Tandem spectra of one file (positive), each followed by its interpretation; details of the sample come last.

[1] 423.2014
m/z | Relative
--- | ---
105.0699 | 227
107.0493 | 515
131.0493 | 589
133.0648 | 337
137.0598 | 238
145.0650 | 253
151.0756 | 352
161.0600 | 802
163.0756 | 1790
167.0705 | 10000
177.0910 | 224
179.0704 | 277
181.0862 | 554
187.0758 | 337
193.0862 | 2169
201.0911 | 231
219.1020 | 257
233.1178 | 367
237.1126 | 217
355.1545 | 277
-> [M+H]+ of C22H30O8; best candidate, uncertain: 5,5'-Dimethoxysecoisolariciresinol, COc1cc(CC(CO)C(CO)Cc2cc(OC)c(O)c(OC)c2)cc(OC)c1O. Likely class: Dibenzylbutane lignans. Confidence 0.56. Eluted at 2.9 min.
Possible structures for C22H30O8 [M+H]+ (probability): 5,5'-Dimethoxysecoisolariciresinol, COc1cc(CC(CO)C(CO)Cc2cc(OC)c(O)c(OC)c2)cc(OC)c1O: 56% | COc1cc(CC(O)C(O)CC(O)CCc2cc(OC)c(O)c(OC)c2)ccc1O: 4% | something else: 40%
Assigned peaks: m/z 107.0493 C7H7O+ | m/z 131.0493 C9H7O+ | m/z 161.0600 C10H9O2+ | m/z 163.0756 C10H11O2+ | m/z 167.0705 C9H11O3+ | m/z 181.0862 C10H13O3+ | m/z 193.0862 C11H13O3+

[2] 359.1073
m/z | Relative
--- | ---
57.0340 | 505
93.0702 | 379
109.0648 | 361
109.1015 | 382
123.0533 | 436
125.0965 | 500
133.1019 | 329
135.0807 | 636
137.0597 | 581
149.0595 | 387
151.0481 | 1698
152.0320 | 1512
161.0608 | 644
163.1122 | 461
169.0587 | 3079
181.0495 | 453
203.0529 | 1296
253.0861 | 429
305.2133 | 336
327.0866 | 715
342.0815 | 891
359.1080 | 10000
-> C13H24N2NaO4S2+; most likely C13H24N2O4S2 as [M+Na]+. No structure assigned. A better scan would help confirm this. Confidence 0.77. Eluted at 2.8 min.
Assigned peaks: m/z 57.0340 C3H5O+ | m/z 93.0702 C7H9+ | m/z 109.0648 C7H9O+ | m/z 109.1015 C8H13+ | m/z 123.0533 C4H8N2NaO+ | m/z 125.0965 C8H13O+ | m/z 133.1019 C10H13+ | m/z 135.0807 C9H11O+ | m/z 137.0597 C8H9O2+ | m/z 149.0595 C9H9O2+ | m/z 151.0481 C5H8N2NaO2+ | m/z 152.0320 C5H7NNaO3+ | m/z 161.0608 C10H9O2+ | m/z 163.1122 C11H15O+ | m/z 169.0587 C5H10N2NaO3+ | m/z 181.0495 C9H9O4+ | m/z 342.0815 C13H21NNaO4S2+ (loss of NH3) | m/z 359.1080 precursor

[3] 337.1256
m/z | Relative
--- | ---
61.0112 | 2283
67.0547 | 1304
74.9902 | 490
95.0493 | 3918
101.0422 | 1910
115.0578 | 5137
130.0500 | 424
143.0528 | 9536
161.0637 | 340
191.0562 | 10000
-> C13H25N2O4S2+; most likely C13H24N2O4S2 as [M+H]+. No structure assigned. This ion alone may not settle the call. Confidence 0.77. Eluted at 2.8 min.
Assigned peaks: m/z 61.0112 C2H5S+ | m/z 67.0547 C5H7+ | m/z 74.9902 C2H3OS+ | m/z 95.0493 C6H7O+ | m/z 101.0422 C5H9S+ | m/z 115.0578 C6H11S+ | m/z 130.0500 C5H8NO3+ | m/z 143.0528 C7H11OS+ | m/z 191.0562 C8H15OS2+

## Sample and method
Source: Homo sapiens
Mass spectrometer: Q Exactive
Preparation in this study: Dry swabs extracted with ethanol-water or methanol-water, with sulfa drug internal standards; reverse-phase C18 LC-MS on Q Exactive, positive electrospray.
This injection: material: skin swab; time: day 3; clinical group: Staphylococcus aureus device infection; extract: ethanol-water (1:1); treatment: bacteriophage therapy with antibiotics; method: C18 reverse phase, positive ESI, Q Exactive
Title: Bacteriophage
